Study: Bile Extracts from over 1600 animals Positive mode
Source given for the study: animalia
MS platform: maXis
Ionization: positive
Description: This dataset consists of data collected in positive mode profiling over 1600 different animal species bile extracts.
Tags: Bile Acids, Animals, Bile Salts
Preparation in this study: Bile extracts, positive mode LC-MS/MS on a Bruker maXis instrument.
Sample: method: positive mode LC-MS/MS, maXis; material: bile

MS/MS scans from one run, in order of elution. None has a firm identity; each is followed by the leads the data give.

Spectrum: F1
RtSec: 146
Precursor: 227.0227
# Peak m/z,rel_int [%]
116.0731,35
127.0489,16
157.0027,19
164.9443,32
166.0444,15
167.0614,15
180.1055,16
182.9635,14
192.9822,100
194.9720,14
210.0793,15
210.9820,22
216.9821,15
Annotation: Reads as inorganic or metal-containing ion. A better scan would help confirm this. (p = 0.78)

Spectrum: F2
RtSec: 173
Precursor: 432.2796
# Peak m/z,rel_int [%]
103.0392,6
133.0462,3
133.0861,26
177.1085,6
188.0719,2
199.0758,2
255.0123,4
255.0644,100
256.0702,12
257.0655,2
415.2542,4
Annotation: Ion formula C18H42NO10+; adduct and structure open. A better scan would help confirm this. Some main peaks are unassigned, so the spectrum may be mixed.

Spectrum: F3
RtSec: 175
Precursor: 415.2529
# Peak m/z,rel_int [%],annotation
102.9991,6,
103.0397,44,C4H7O3+
103.0753,7,C5H11O2+
104.0444,9,
114.0633,7,
117.0812,5,
121.0874,4,C5H13O3+
125.0648,5,
125.0951,6,C8H13O+
131.0577,8,
132.0692,7,
133.0861,100,C6H13O3+
134.0868,11,
139.1202,5,
151.0509,5,
159.0829,9,
159.1107,6,
163.1003,7,
173.1313,5,
177.1089,27,
179.1170,5,
184.0689,8,
189.0756,5,C8H13O5+
193.1026,5,C15H13+
194.0844,8,
195.1168,11,C15H15+
219.1130,4,
223.1307,4,
227.1050,5,
239.0717,8,
245.1402,7,
312.1039,7,
336.1223,5,
358.0938,5,
360.1758,6,
385.0113,4,
Annotation: Tentatively Nonaethylene glycol, OCCOCCOCCOCCOCCOCCOCCOCCOCCO or a related isomer (C18H38O10, [M+H]+). A better scan would help confirm this. (p = 0.55).
Chance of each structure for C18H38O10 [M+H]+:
  Nonaethylene glycol, OCCOCCOCCOCCOCCOCCOCCOCCOCCO, p=0.34
  OCCOCCOCCOCC(COCCO)COCCOCCOCCO, p=0.04
  other, p=0.62

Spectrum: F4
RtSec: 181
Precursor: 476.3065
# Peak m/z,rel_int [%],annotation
103.0403,36,C4H7O3+
104.0424,4,
117.0924,5,C6H13O2+
133.0425,7,
133.0865,100,C6H13O3+
134.0911,17,
139.0850,6,
159.0921,5,
161.0649,5,
165.0597,4,
171.1180,7,C13H15+
177.1125,57,C8H17O4+
179.1031,7,
189.0791,5,
201.1512,5,
209.1228,4,
219.1389,7,C14H19O2+
221.1389,14,C10H21O5+
223.1475,5,C17H19+
227.1509,13,
236.0580,5,
253.1020,5,
263.1568,6,
265.1645,6,
283.1744,7,C12H27O7+
285.1917,12,
303.1999,11,
304.1948,5,
309.1651,5,
327.1882,8,
332.1848,5,
354.2271,6,
459.2619,11,
459.2867,15,
460.2692,5,
473.2007,6,
Annotation: [M+NH4]+ of C20H42O11; best candidate, uncertain: decaethylene glycol, OCCOCCOCCOCCOCCOCCOCCOCCOCCOCCO. (p = 0.67).
Chance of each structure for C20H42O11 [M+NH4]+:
  decaethylene glycol, OCCOCCOCCOCCOCCOCCOCCOCCOCCOCCO, p=0.67
  other, p=0.33

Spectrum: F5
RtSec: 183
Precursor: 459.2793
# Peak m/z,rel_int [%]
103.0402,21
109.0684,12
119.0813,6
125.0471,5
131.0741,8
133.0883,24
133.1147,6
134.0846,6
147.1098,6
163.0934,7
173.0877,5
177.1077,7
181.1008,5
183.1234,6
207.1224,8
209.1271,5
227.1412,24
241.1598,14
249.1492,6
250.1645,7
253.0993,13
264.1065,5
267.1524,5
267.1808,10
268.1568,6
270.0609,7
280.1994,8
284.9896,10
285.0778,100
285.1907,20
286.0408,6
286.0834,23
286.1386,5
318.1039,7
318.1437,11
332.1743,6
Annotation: Tentative composition C20H43O11+. A better scan would help confirm this. Some main peaks are unassigned, so the spectrum may be mixed.

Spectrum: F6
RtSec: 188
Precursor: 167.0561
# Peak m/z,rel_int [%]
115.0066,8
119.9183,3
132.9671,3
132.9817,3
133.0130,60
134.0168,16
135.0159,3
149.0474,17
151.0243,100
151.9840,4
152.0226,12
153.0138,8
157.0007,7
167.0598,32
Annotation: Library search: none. Tentative formulas, best first: C6H15OS2+, score 0.34. Precursor loses H2O to 149.0474.

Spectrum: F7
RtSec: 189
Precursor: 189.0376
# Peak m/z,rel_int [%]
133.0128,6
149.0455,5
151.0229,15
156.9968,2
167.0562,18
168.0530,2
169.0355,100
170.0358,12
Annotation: Tentative composition C5H10NaO6+. Another ion of the same compound would help confirm this. Some main peaks are unassigned, so the spectrum may be mixed.

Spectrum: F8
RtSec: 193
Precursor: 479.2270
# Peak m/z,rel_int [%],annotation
107.0873,4,
121.1039,4,
131.0838,5,
135.1167,4,C10H15+
145.0991,5,
147.1227,4,
159.0317,4,
159.0818,5,C11H11O+
161.0994,5,
173.1011,7,
173.1343,5,
175.1075,4,
177.0916,5,C11H13O2+
185.0970,8,C13H13O+
187.1114,4,C13H15O+
203.1091,14,
209.1328,4,C16H17+
217.1244,6,C14H17O2+
227.1443,47,C16H19O+
227.1778,5,
228.1449,7,
229.1236,14,C15H17O2+
239.1843,5,
241.1585,17,C17H21O+
242.1586,4,
243.1647,4,
249.1659,5,C19H21+
251.1832,9,
267.1762,8,C19H23O+
269.1918,13,C19H25O+
285.1836,100,C19H25O2+
286.1870,22,
287.1926,12,
303.1964,25,C19H27O3+
304.1965,8,
305.2010,8,
Annotation: Tentative composition C25H35O9+. (p = 0.88).
Chance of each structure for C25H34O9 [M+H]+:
  4-methoxy-17beta-estradiol 3-O-(beta-glucuronate), COc1c(OC2OC(C(=O)O)C(O)C(O)C2O)ccc2c1CCC1C2CCC2(C)C(O)CCC12, p=0.10
  2-methoxy-17beta-estradiol 3-O-(beta-glucuronate), COc1cc2c(cc1OC1OC(C(=O)O)C(O)C(O)C1O)CCC1C2CCC2(C)C(O)CCC12, p=0.05
  other, p=0.85

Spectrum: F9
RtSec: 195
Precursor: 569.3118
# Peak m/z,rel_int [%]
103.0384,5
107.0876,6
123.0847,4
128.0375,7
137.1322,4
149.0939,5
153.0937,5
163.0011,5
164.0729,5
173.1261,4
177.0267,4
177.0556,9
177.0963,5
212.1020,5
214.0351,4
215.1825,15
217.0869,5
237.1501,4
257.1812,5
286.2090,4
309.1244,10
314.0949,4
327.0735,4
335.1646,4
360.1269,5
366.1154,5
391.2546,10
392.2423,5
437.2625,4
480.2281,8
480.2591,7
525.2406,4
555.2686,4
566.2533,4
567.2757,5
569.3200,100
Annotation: Tentative composition C24H50NaO13+. Another ion of the same compound would help confirm this.

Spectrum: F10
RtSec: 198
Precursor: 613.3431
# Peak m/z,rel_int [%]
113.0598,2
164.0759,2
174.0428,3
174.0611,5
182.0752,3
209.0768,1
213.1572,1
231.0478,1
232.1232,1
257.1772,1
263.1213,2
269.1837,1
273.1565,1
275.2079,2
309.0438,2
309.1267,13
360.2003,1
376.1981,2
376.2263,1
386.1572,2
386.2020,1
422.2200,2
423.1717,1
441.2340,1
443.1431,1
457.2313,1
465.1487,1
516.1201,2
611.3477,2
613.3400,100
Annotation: Tentative composition C26H54NaO14+. Another ion of the same compound would help confirm this.

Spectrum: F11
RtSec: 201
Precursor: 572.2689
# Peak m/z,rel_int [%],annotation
105.0667,6,
135.1189,7,
175.1056,6,
196.0938,11,
208.0709,8,
211.1439,18,
213.1284,8,C15H17O+
213.1597,16,
215.1769,37,
216.1830,8,
229.1939,7,C17H25+
243.1675,7,
250.1444,9,C14H20NO3+
253.1393,6,
257.1597,9,
257.1906,10,C18H25O+
271.1642,6,
275.1982,9,
286.2131,23,
287.2092,9,
304.2285,12,C19H30NO2+
314.2131,20,C20H28NO2+
332.2233,65,C20H30NO3+
333.2323,19,
342.2067,47,C21H28NO3+
343.2139,16,C18H31O6+
350.2335,14,C20H32NO4+
360.2148,100,
361.2163,25,
378.2253,48,
379.2350,13,C18H35O8+
396.2307,34,
480.2603,20,C25H38NO8+ loss of C2H4O4
526.2593,9,
536.2448,9,
569.3228,7,
Annotation: Tentative composition C27H42NO12+. (p = 0.54)

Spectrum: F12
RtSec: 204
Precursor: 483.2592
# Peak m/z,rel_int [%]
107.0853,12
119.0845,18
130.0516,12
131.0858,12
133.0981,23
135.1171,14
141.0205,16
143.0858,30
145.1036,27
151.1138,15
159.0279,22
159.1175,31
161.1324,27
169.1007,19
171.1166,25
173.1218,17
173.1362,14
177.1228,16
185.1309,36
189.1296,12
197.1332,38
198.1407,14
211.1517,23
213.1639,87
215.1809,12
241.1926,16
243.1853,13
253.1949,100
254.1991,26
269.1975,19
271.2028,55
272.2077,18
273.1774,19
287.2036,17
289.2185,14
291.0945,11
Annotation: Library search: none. No formula scored well. By mass alone: 161.1324 C12H17+, 159.1175 C12H15+, 143.0858 C11H11+, 135.1171 C10H15+, 131.0858 C10H11+.

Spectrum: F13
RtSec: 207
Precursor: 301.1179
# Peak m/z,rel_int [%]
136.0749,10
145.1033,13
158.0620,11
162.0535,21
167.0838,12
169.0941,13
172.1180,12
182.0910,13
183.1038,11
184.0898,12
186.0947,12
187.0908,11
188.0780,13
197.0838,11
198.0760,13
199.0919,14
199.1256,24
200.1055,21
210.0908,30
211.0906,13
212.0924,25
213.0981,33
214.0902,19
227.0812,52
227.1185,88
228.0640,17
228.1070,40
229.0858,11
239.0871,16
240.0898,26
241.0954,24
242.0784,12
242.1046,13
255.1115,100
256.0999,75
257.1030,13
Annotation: Tentative composition C16H17N2O4+. A better scan would help confirm this.

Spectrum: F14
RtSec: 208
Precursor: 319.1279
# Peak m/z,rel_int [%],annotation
145.0997,7,
162.0572,4,
186.0839,5,
189.0865,8,C7H13N2O4+
198.0808,4,
199.1342,4,
200.0932,4,C9H14NO4+
201.0903,4,C13H13O2+
207.0436,4,
210.0953,6,
214.0880,5,C13H12NO2+
217.0412,100,
218.0433,6,
227.0850,5,
227.1169,16,C14H15N2O+ loss of C2H4O4
228.1049,10,
229.0529,4,
229.0778,7,C16H9N2+ loss of H10O5
235.0525,31,
240.0945,7,
241.0932,9,
255.1100,32,
256.0984,22,C15H14NO3+ loss of CH5NO2
257.0710,22,
257.1086,5,
257.1261,6,
262.0388,26,
262.0699,5,C13H12NO5+ loss of C3H7N
263.0481,5,
275.0790,15,
280.0522,10,
281.0416,4,
283.1005,6,
302.1005,5,C16H16NO5+ loss of NH3
303.0749,78,
304.0777,8,
Annotation: Tentative composition C16H19N2O5+. Another ion of the same compound would help confirm this. (p = 0.73)

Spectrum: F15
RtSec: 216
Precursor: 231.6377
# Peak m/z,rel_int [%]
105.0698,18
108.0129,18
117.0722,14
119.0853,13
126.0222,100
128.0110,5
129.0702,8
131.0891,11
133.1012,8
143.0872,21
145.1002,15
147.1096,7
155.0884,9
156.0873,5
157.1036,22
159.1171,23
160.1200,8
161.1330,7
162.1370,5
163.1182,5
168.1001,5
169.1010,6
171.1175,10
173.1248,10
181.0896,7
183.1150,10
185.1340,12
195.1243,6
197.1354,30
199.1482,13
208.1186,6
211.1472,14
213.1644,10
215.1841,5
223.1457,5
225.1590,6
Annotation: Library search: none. No formula scored well.

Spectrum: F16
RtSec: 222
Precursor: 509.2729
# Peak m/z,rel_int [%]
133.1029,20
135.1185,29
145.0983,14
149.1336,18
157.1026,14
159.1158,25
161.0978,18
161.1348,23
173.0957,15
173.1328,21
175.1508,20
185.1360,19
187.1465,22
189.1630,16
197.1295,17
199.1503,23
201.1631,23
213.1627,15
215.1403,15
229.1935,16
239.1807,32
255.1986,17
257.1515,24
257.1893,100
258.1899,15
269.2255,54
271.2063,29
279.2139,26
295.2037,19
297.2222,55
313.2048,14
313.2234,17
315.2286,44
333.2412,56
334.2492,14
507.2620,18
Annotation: Tentative composition C27H41O9+.
